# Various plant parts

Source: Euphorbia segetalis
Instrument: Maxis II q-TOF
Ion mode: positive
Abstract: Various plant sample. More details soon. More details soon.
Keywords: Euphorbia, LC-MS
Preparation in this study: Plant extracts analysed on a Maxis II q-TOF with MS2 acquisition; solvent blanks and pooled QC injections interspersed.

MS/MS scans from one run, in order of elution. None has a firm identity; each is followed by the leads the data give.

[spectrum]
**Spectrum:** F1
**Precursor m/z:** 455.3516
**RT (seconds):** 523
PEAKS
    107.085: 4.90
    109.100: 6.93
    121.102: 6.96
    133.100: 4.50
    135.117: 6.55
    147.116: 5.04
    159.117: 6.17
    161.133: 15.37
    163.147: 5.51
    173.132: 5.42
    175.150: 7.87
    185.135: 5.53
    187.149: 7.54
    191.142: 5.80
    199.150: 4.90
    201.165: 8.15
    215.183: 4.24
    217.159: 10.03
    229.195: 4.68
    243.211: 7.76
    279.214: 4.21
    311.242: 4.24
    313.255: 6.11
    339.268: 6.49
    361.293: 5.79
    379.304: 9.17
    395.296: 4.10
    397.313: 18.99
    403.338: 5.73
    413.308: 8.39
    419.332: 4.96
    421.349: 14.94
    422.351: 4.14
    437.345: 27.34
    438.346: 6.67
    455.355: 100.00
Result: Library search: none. No confident formula. Low-mass fragments fit 173.132 C13H17+, 163.147 C12H19+, 147.116 C11H15+, 135.117 C10H15+, 107.085 C8H11+.

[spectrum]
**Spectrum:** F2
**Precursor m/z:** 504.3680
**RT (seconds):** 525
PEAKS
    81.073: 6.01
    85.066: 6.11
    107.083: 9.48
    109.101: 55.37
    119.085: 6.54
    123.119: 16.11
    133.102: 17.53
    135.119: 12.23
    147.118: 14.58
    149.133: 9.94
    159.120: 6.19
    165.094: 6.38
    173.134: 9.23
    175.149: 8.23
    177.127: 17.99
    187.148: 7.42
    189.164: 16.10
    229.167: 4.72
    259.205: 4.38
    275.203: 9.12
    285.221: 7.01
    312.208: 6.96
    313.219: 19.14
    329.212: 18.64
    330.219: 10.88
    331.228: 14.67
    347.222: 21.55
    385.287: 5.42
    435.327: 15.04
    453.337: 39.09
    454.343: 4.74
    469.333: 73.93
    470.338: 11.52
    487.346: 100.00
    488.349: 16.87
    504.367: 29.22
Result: The ion is C30H50NO5+. A better scan would help confirm this.

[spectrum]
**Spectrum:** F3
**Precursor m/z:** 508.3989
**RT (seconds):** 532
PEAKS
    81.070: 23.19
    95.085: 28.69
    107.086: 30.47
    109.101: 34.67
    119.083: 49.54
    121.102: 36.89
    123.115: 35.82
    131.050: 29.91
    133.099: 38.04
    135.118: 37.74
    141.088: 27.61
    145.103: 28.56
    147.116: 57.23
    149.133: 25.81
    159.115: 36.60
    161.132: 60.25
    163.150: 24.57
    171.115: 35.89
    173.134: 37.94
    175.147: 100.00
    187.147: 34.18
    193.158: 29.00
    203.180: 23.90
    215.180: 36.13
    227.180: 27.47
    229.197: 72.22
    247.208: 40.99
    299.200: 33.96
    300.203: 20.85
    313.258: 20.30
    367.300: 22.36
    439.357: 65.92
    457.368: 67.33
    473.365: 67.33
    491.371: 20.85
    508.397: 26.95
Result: The ion is C30H54NO5+. A better scan would help confirm this.

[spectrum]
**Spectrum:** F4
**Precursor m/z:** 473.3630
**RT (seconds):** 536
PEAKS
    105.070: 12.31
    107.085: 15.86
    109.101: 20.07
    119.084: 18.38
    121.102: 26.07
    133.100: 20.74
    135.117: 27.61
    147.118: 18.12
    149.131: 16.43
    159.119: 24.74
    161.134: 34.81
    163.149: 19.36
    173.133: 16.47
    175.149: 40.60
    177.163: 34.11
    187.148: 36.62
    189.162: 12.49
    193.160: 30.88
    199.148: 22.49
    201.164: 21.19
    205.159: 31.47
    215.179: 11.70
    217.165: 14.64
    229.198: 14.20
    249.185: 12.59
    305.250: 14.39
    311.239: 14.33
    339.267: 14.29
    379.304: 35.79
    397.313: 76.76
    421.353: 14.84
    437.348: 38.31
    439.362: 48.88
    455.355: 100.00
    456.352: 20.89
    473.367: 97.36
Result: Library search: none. No confident formula. Low-mass fragments fit 173.133 C13H17+, 109.101 C8H13+, 107.085 C8H11+, 105.070 C8H9+.

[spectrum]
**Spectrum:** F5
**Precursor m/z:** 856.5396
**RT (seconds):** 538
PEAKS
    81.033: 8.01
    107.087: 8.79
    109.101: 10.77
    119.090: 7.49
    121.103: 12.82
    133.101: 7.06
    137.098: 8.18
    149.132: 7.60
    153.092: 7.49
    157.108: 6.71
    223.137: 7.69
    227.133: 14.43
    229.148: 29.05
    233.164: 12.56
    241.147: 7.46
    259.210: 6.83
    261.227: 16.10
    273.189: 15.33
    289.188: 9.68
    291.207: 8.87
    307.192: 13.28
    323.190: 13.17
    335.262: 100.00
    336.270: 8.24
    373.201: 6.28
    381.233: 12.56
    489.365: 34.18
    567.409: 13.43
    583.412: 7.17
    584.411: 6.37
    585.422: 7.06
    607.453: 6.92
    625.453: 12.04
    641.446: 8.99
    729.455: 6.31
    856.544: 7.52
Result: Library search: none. No confident formula. Low-mass fragments fit 149.132 C11H17+, 109.101 C8H13+.

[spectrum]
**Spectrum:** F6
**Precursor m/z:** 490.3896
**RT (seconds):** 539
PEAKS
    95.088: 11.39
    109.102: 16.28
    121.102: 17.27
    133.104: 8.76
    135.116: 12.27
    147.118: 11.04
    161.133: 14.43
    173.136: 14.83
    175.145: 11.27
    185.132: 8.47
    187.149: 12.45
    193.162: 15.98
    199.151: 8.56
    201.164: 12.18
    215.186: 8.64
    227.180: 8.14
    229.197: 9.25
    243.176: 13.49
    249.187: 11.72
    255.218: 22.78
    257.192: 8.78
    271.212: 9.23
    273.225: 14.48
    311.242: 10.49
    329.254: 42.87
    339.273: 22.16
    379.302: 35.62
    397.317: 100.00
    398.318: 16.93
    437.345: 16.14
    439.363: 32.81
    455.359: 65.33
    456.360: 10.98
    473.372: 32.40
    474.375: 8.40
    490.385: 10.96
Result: The ion is C30H52NO4+. A better scan would help confirm this.

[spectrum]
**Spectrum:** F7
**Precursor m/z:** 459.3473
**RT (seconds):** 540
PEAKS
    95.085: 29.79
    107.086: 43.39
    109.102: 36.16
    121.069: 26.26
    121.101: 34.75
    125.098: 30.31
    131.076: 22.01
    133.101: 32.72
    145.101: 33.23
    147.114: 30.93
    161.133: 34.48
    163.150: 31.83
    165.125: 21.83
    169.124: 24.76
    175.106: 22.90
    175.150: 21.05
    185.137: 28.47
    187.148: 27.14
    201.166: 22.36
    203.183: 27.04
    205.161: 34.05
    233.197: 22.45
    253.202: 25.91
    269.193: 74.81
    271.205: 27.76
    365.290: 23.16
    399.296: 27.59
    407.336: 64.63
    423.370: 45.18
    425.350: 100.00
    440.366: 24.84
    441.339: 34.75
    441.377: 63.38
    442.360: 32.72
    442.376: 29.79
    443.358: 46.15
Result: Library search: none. No confident formula. Neutral losses: HCl to 423.370. Low-mass fragments fit 161.133 C12H17+, 145.101 C11H13+, 95.085 C7H11+.

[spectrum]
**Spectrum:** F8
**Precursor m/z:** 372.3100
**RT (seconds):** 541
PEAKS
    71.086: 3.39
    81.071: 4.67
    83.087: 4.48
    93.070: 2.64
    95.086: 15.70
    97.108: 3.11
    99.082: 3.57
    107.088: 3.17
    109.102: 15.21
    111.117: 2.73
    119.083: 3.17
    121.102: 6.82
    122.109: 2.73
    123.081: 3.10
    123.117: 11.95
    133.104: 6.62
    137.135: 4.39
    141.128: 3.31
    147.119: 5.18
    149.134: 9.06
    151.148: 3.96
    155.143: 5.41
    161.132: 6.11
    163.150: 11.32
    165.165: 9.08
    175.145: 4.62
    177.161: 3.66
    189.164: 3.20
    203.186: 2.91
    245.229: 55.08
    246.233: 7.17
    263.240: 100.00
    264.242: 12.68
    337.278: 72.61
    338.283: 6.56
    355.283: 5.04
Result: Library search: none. No confident formula. Low-mass fragments fit 161.132 C12H17+, 155.143 C10H19O+, 123.117 C9H15+, 109.102 C8H13+.

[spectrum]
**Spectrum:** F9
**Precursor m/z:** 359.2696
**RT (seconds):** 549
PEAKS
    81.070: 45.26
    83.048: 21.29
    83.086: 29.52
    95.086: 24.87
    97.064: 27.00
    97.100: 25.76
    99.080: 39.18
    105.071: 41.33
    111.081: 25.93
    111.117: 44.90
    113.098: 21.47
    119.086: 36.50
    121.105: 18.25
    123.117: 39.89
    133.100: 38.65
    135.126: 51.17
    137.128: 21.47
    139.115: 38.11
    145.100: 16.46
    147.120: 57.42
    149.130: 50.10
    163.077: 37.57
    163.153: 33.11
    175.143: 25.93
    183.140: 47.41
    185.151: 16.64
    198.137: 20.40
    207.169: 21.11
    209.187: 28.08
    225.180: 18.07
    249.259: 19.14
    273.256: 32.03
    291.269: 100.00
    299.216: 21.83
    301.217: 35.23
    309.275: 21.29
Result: Best ion formula, uncertain: C22H35N2O2+.

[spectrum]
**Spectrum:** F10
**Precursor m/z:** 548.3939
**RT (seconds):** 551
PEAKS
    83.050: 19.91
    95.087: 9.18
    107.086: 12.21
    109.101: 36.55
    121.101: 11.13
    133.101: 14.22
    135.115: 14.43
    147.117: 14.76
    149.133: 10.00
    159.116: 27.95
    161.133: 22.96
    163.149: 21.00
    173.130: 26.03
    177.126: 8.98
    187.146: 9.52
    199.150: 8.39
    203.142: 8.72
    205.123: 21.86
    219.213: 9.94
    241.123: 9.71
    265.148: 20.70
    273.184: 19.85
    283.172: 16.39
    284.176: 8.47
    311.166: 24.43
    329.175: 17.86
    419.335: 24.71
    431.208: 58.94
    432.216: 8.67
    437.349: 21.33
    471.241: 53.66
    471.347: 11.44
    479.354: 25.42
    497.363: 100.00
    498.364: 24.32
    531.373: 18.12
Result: Best ion formula, uncertain: C32H54NO6+.

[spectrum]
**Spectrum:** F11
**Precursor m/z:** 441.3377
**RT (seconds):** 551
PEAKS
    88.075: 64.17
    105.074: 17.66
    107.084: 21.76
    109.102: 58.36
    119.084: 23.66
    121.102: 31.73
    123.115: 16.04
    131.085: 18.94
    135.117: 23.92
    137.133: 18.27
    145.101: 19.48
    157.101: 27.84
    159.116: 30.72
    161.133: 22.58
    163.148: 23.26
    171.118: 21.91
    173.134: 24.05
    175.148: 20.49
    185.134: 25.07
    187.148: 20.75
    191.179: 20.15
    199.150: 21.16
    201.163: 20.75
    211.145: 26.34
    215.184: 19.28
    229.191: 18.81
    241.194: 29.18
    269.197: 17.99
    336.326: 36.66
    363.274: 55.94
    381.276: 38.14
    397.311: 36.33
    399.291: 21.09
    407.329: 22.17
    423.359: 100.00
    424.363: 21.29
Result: Best ion formula, uncertain: C29H45O3+.

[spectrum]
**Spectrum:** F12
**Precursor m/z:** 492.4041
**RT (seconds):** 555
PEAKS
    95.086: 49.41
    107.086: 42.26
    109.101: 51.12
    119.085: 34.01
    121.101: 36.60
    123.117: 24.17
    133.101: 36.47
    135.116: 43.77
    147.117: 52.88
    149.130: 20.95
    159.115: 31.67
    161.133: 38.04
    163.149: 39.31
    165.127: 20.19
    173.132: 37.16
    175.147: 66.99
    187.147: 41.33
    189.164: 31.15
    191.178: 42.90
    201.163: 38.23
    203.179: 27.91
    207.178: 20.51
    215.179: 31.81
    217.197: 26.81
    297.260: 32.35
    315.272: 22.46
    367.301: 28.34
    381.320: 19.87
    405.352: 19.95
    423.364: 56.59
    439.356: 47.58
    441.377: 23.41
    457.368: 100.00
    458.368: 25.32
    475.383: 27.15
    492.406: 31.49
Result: C30H54NO4+; most likely C30H50O4 as [M+NH4]+. No structure assigned.
Assigned peaks: 95.086: C7H11+; 109.101: C8H13+; 119.085: C9H11+; 123.117: C9H15+; 135.116: C10H15+; 147.117: C11H15+; 163.149: C12H19+; 165.127: C11H17O+; 173.132: C13H17+; 175.147: C13H19+; 187.147: C14H19+; 189.164: C14H21+; 201.163: C15H21+; 203.179: C15H23+; 215.179: C16H23+; 439.356: C30H47O2+; 457.368: C30H49O3+; 492.406: precursor

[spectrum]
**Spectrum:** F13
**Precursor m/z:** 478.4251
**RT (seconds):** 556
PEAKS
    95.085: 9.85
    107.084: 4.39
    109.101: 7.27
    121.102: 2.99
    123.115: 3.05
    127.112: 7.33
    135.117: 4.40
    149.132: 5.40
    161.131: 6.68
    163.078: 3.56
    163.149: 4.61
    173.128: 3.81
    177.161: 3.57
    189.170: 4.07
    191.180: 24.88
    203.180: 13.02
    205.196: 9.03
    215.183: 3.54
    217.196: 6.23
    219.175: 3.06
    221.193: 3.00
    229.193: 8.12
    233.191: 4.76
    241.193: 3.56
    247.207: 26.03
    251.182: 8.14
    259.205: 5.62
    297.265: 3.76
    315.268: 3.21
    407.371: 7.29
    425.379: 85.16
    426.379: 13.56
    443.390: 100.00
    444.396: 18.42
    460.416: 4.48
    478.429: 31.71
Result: Best ion formula, uncertain: C30H56NO3+. A better scan would help confirm this.

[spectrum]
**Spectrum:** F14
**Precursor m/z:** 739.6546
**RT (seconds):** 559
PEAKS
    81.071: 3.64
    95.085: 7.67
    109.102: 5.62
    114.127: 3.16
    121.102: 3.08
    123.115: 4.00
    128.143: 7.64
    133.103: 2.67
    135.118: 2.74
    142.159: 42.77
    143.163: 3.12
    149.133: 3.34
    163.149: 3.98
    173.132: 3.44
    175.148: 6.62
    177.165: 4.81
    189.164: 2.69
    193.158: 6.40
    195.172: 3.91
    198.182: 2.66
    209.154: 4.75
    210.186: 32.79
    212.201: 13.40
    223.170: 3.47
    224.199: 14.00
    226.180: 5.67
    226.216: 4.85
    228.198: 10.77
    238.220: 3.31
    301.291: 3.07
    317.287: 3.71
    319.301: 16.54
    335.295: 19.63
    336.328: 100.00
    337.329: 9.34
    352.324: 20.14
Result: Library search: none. No confident formula. Low-mass fragments fit 142.159 C9H20N+, 128.143 C8H18N+, 109.102 C8H13+, 95.085 C7H11+.

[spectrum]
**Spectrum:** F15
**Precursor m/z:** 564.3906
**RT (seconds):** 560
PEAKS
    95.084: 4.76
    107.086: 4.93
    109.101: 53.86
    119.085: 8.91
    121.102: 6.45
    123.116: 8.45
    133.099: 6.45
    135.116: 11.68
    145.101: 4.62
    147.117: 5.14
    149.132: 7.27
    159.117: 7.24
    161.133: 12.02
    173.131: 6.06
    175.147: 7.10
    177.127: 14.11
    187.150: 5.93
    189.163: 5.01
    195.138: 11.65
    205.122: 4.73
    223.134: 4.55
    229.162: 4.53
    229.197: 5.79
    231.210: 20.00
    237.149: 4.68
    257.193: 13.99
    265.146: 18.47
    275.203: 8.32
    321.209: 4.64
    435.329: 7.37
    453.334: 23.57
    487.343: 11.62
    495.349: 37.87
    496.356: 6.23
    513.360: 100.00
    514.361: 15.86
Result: Best ion formula, uncertain: C32H54NO7+.

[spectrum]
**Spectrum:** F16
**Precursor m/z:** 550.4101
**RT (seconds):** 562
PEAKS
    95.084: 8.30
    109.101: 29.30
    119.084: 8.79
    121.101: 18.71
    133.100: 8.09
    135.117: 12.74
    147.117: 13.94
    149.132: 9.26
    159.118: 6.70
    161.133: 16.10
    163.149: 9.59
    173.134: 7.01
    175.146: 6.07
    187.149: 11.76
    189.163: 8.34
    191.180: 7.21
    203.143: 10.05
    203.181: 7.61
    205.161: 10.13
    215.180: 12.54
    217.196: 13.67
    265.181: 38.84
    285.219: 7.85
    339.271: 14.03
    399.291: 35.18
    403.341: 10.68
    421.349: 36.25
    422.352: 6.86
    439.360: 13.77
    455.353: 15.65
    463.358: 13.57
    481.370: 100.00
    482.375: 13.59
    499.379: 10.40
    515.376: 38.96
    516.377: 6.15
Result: The ion is C32H56NO6+. A better scan would help confirm this.
